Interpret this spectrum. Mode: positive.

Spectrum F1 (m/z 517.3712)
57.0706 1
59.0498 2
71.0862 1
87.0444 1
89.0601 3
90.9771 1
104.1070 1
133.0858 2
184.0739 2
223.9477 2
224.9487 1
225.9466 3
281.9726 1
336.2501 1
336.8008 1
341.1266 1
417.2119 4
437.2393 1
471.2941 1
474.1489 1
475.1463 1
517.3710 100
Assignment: By mass alone: 104.1070 C5H14NO+, 89.0601 C4H9O2+, 87.0444 C4H7O2+, 71.0862 C5H11+, 59.0498 C3H7O+. No confident formula. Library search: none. Eluted at 23.2 min.

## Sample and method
Source: Bathymodiolus brooksi
MS platform: Q Exactive
Preparation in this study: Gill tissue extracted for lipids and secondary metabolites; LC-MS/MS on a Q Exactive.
Material: gill tissue
Study: Bathymodiolus comp
MassIVE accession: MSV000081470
